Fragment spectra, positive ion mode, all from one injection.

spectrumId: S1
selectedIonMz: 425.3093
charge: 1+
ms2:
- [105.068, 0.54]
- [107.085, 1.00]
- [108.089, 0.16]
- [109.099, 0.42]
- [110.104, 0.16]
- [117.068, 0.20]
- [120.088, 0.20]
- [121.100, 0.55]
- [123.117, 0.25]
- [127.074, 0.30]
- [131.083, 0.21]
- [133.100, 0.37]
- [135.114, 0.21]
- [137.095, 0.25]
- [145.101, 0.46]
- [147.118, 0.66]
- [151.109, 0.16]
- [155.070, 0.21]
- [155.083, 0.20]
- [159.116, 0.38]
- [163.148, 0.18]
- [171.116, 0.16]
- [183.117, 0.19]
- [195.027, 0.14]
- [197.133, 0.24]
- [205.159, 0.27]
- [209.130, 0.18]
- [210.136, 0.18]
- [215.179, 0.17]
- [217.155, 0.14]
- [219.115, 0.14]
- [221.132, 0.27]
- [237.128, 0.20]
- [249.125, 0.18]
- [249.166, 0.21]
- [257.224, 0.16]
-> Low-mass fragments fit 171.116 C13H15+, 163.148 C12H19+, 145.101 C11H13+, 123.117 C9H15+. Formula: undetermined. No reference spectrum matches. Elutes at 826 s.

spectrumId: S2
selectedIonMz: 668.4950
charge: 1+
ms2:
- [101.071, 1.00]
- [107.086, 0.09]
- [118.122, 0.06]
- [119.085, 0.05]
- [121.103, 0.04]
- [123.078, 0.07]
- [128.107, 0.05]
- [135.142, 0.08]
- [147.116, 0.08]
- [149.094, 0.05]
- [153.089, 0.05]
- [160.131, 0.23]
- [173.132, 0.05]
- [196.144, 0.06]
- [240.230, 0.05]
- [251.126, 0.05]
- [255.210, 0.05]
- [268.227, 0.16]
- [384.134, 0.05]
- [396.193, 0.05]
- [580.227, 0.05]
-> Low-mass fragments fit 118.122 C6H16NO+, 107.086 C8H11+, 101.071 C4H9N2O+. Formula: undetermined. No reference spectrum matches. Elutes at 826 s.

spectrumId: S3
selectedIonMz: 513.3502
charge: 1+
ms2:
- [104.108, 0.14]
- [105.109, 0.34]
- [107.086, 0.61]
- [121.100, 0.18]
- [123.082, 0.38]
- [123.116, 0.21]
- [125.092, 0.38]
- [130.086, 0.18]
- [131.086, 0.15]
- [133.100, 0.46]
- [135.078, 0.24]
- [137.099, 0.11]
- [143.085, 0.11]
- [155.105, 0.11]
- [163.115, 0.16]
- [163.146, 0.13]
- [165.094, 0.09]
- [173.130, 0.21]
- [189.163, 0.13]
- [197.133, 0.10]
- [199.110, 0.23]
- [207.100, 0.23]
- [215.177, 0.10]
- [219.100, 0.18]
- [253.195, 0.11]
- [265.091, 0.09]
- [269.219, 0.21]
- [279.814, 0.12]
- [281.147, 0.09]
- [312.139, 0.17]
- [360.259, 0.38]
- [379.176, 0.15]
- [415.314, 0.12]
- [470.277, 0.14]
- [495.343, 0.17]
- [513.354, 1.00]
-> Low-mass fragments fit 143.085 C11H11+, 131.086 C10H11+, 123.116 C9H15+, 107.086 C8H11+, 104.108 C5H14NO+. Formula: undetermined. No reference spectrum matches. Elutes at 824 s.

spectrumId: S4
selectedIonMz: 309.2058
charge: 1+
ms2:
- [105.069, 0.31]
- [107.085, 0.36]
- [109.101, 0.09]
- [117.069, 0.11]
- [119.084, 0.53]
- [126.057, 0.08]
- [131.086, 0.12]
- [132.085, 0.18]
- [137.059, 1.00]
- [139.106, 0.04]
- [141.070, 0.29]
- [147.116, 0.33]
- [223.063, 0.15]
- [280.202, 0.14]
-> Tentative composition C18H29O4+. Elutes at 829 s.
Peaks:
147.116 C11H15+
141.070 C11H9+
137.059 C8H9O2+
131.086 C10H11+
119.084 C9H11+
117.069 C9H9+
109.101 C8H13+
107.085 C8H11+
105.069 C8H9+
Chance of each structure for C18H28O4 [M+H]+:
COC(C=CC1(C)C=CC(=O)O1)C(C)=CCCC(C)C(C)O 19%
not listed 81%

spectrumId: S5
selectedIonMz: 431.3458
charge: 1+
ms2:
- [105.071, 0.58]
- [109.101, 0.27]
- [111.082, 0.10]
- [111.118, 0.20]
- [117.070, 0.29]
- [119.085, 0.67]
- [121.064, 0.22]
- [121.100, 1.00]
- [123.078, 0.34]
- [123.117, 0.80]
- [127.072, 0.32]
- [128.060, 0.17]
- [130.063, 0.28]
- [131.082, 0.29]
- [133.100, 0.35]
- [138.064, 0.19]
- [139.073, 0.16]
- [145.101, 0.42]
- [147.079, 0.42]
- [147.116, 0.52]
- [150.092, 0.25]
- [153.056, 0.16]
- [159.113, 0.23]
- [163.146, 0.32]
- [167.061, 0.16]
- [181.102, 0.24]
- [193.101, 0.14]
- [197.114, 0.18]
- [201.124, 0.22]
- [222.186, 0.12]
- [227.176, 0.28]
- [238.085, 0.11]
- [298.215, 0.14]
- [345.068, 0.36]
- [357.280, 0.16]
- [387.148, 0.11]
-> Low-mass fragments fit 147.116 C11H15+, 145.101 C11H13+, 123.117 C9H15+, 117.070 C9H9+, 109.101 C8H13+. Tentative formulas, best first: C23H47N2O5+ (74% of fragment height). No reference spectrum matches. Elutes at 827 s.

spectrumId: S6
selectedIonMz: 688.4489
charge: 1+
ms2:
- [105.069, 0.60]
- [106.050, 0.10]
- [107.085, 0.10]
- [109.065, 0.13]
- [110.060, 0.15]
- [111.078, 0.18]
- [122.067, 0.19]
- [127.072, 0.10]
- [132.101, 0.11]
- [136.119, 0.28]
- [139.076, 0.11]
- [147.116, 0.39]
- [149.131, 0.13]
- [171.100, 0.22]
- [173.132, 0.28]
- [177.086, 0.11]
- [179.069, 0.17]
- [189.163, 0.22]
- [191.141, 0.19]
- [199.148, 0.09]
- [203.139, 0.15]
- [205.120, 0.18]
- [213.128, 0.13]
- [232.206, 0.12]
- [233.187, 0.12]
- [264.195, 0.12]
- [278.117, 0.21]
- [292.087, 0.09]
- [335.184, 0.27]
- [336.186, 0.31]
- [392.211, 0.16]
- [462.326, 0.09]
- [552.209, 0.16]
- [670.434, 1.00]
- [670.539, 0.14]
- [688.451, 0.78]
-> Neutral losses: H2O to 670.434. Low-mass fragments fit 106.050 C3H8NO3+. Formula: undetermined. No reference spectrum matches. Elutes at 830 s.

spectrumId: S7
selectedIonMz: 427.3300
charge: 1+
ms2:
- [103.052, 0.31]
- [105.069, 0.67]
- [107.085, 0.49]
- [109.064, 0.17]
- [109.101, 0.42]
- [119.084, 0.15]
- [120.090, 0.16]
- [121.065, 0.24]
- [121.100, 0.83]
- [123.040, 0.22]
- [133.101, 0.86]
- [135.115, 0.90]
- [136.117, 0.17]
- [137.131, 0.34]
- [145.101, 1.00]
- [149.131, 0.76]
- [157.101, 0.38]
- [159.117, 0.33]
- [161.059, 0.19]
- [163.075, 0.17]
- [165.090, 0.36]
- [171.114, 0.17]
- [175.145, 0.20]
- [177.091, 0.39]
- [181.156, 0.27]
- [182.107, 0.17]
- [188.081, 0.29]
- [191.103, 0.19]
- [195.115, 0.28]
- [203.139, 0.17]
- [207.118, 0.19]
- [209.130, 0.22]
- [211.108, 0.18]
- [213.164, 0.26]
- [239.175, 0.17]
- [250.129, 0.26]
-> Low-mass fragments fit 159.117 C12H15+, 157.101 C12H13+, 145.101 C11H13+, 109.101 C8H13+, 105.069 C8H9+. Tentative formulas, best first: C27H43N2O2+ (92% of fragment height). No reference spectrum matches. Elutes at 825 s.

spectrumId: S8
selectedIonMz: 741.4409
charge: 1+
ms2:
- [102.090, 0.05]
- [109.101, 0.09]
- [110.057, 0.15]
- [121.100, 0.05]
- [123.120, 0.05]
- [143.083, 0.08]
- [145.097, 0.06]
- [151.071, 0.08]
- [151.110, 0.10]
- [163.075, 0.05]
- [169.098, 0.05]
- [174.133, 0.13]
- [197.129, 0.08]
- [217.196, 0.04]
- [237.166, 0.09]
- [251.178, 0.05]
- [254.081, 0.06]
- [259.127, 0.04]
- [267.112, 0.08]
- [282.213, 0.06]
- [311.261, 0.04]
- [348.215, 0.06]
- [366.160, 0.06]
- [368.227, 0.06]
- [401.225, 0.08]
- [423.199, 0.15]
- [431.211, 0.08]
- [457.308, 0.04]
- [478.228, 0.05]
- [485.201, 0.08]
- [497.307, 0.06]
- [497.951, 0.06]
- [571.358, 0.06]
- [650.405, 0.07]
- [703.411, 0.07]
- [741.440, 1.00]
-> Low-mass fragments fit 174.133 C6H16N5O+, 109.101 C8H13+. Formula: undetermined. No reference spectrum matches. Elutes at 830 s.

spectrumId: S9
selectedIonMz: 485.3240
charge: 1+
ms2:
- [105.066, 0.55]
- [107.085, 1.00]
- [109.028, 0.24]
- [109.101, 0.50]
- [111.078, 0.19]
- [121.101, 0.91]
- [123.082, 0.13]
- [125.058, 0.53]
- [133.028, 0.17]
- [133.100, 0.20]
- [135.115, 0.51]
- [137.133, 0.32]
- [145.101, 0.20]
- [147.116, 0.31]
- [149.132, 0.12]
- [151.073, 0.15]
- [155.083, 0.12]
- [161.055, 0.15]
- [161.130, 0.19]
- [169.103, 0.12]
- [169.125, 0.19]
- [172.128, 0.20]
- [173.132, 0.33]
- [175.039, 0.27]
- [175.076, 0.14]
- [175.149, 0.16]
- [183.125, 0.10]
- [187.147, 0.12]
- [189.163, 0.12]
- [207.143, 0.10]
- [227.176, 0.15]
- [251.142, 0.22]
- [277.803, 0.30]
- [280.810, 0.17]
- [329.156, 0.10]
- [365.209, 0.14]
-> Low-mass fragments fit 173.132 C13H17+, 145.101 C11H13+, 137.133 C10H17+, 109.101 C8H13+. Tentative formulas, best first: C28H46NaO5+ (88% of fragment height). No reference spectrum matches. Elutes at 821 s.

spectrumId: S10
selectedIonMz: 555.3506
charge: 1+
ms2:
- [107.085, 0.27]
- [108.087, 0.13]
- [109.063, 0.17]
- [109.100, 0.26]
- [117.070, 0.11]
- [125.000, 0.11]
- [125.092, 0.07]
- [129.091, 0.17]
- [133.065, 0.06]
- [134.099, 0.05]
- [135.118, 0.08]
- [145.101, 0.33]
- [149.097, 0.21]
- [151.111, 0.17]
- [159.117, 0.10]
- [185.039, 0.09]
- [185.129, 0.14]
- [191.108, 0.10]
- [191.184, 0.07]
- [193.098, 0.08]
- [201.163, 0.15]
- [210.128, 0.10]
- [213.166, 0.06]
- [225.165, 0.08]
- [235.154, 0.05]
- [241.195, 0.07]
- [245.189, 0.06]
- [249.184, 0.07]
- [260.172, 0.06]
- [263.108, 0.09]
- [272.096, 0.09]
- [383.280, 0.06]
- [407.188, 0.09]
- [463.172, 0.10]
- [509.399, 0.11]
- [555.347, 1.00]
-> Low-mass fragments fit 159.117 C12H15+, 145.101 C11H13+, 117.070 C9H9+. Formula: undetermined. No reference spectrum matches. Elutes at 828 s.

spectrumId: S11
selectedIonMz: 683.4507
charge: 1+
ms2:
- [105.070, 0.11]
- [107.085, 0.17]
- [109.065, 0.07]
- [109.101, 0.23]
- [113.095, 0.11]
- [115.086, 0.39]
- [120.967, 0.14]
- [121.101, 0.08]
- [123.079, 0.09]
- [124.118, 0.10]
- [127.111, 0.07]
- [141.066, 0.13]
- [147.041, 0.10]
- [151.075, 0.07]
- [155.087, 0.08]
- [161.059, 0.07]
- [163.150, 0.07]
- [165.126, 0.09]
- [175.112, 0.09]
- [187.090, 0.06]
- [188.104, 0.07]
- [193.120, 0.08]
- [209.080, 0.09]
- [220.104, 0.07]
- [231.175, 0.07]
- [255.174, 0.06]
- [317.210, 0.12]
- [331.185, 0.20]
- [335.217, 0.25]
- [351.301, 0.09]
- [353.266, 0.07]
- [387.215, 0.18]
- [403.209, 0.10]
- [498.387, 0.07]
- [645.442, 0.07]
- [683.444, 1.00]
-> Low-mass fragments fit 115.086 C5H11N2O+, 109.101 C8H13+, 105.070 C8H9+. Formula: undetermined. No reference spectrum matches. Elutes at 824 s.

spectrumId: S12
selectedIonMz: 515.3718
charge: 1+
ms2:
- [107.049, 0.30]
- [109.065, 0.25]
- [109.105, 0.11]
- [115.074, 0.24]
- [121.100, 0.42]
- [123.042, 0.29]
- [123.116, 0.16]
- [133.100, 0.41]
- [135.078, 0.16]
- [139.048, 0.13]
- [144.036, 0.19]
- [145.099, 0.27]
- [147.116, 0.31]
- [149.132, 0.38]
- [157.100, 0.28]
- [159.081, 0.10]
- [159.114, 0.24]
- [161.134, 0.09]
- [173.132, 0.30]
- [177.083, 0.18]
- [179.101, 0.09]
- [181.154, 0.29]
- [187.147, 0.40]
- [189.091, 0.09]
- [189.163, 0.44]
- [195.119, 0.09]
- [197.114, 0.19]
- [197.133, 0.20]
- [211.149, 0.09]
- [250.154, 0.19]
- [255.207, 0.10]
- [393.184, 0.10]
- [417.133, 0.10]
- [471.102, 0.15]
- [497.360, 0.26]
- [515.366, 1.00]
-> Tentative composition C32H51O5+. Elutes at 822 s.
Peaks:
515.366 C32H51O5+ (precursor)
497.360 C32H49O4+ (H2O lost)
197.133 C15H17+
189.163 C14H21+
189.091 C12H13O2+
187.147 C14H19+
173.132 C13H17+
157.100 C12H13+
149.132 C11H17+
147.116 C11H15+
145.099 C11H13+
123.116 C9H15+
115.074 C6H11O2+
109.065 C7H9O+
107.049 C7H7O+

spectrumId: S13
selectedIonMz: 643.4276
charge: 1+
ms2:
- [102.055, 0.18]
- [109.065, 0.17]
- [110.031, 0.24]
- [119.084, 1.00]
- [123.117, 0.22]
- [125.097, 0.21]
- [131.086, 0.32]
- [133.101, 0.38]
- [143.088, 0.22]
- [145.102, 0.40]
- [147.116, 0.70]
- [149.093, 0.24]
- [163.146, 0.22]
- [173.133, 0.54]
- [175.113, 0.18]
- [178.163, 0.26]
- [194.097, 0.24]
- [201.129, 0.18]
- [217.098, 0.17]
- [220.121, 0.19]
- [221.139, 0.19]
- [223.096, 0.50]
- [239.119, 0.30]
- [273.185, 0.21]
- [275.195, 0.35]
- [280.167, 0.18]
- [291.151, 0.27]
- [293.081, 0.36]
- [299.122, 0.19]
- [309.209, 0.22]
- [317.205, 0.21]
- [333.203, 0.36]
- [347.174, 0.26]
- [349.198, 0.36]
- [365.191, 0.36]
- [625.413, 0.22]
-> Neutral losses: H2O to 625.413. Low-mass fragments fit 173.133 C13H17+, 145.102 C11H13+, 131.086 C10H11+, 125.097 C8H13O+, 123.117 C9H15+, 102.055 C4H8NO2+. Tentative formulas, best first: C32H59N4O9+ (91% of fragment height). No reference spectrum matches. Elutes at 827 s.

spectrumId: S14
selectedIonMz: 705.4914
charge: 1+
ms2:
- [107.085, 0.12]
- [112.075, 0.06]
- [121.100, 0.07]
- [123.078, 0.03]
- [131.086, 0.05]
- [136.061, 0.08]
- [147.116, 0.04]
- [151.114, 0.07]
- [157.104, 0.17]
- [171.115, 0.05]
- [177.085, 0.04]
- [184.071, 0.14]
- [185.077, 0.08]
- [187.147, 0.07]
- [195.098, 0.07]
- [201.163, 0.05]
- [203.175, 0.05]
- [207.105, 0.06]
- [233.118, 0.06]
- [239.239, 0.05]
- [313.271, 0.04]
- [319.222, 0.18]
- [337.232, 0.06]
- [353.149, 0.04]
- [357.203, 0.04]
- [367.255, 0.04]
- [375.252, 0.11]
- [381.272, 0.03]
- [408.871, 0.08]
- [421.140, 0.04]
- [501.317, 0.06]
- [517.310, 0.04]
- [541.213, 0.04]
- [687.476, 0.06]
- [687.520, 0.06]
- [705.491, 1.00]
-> Neutral losses: H2O to 687.476. Low-mass fragments fit 131.086 C10H11+. Formula: undetermined. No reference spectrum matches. Elutes at 823 s.

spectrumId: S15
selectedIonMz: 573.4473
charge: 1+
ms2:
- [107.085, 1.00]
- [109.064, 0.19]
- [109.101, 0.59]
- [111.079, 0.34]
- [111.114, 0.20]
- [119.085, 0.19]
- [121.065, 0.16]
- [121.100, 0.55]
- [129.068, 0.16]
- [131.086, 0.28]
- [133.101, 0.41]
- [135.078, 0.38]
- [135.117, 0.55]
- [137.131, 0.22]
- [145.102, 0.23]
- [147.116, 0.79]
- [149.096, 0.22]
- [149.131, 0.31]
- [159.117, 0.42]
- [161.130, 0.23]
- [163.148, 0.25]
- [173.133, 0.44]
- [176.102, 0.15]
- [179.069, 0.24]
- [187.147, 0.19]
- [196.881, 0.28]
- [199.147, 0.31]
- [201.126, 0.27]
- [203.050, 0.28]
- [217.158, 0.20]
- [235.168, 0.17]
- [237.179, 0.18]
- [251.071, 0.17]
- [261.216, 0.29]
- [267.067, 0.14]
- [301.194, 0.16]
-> Low-mass fragments fit 163.148 C12H19+, 159.117 C12H15+, 149.096 C10H13O+, 135.117 C10H15+, 131.086 C10H11+, 109.101 C8H13+, 107.085 C8H11+. Formula: undetermined. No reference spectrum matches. Elutes at 822 s.

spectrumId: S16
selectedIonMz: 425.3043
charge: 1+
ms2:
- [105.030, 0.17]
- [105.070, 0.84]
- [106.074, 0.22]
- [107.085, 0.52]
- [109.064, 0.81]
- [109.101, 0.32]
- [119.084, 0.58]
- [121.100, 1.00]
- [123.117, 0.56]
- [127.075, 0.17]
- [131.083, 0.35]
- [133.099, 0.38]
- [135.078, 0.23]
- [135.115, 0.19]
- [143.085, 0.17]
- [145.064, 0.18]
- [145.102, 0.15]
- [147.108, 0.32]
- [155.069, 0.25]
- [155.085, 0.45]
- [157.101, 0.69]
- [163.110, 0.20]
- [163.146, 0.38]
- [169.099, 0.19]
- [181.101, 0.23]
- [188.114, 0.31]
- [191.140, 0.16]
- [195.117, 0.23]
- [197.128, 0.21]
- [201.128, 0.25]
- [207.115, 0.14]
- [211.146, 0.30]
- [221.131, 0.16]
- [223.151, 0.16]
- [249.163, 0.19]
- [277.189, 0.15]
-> Tentative composition C28H41O3+. This ion alone may not settle the call. Elutes at 827 s.
Peaks:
249.163 C19H21+
221.131 C17H17+
211.146 C16H19+
207.115 C16H15+
201.128 C14H17O+
195.117 C15H15+
181.101 C14H13+
163.110 C11H15O+
157.101 C12H13+
155.085 C12H11+
155.069 C8H11O3+
145.102 C11H13+
145.064 C10H9O+
143.085 C11H11+
135.115 C10H15+
127.075 C7H11O2+
123.117 C9H15+
119.084 C9H11+
109.101 C8H13+
109.064 C7H9O+
107.085 C8H11+
105.070 C8H9+

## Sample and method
Organism: Oldenlandia diffusa
Instrument: 6545 Q-TOF LC/MS
Preparation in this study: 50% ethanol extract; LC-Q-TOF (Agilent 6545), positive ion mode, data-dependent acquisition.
Study design: Herbal medicine extract of Oldenlandia diffusa (BHSSC) was prepared with 50% ethanol and profiled by LC-Q-TOF in positive ion mode. Five replicate data-dependent acquisition runs are provided with no comparison groups.
Material: herbal medicine (traditional Chinese medicine) extract
Extract: 50% ethanol
Project: TCM BHSSC 50% EtOH extract Positive ion data
Tags: TCM, 50% EtOH extract
